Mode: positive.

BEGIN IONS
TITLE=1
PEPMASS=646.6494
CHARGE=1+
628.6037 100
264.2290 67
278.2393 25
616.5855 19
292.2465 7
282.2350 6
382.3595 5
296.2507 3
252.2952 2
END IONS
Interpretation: Best ion formula, uncertain: C43H84NO2+. This scan alone may not settle the call. Much of the strong signal is not assigned to this ion. Retention 25.6 min.

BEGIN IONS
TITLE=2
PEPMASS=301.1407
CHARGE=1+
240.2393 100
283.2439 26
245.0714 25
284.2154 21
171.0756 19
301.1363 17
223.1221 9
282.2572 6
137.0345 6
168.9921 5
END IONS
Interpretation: Best ion formula, uncertain: C16H22NaO4+. This scan alone may not settle the call. Much of the strong signal is not assigned to this ion. Retention 25.7 min.

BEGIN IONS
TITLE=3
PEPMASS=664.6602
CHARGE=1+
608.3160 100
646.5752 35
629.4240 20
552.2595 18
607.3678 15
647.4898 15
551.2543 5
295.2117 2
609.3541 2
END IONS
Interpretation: Best ion formula, uncertain: C43H86NO3+. This scan alone may not settle the call. Much of the strong signal is not assigned to this ion. Retention 25.7 min.

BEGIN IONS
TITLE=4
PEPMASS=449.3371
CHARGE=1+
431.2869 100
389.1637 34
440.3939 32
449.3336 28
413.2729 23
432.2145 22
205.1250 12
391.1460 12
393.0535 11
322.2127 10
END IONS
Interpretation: Best ion formula, uncertain: C26H45N2O4+. This scan alone may not settle the call. Much of the strong signal is not assigned to this ion. Retention 25.6 min.

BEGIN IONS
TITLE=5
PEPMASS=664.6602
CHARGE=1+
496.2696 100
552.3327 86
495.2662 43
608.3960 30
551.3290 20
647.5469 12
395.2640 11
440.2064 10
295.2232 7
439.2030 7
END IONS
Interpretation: Best ion formula, uncertain: C43H86NO3+. Much of the strong signal is not assigned to this ion. Retention 25.7 min.

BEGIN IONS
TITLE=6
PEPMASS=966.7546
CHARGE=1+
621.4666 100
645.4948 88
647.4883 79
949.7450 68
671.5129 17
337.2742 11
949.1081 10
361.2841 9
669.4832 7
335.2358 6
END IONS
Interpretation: Best ion formula, uncertain: C63H100NO6+. Likely class: Glycerolipids. Estimated probability 0.76. Retention 25.9 min.

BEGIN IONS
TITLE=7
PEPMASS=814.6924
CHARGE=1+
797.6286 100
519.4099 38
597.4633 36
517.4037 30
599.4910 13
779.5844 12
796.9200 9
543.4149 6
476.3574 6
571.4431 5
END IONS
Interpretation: Composition C51H92NO6+; not identified further. This scan alone may not settle the call. Much of the strong signal is not assigned to this ion. Retention 25.6 min.

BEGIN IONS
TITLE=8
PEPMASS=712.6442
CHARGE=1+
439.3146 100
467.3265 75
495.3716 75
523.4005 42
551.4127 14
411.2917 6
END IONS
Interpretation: Best ion formula, uncertain: C43H86NO6+. Much of the strong signal is not assigned to this ion. Retention 25.9 min.

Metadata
Species: Homo sapiens
MS platform: LTQ Velos ETD
Clinical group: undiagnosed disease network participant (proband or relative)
Method: LC-MS/MS lipidomics, positive mode
Material: blood plasma
Data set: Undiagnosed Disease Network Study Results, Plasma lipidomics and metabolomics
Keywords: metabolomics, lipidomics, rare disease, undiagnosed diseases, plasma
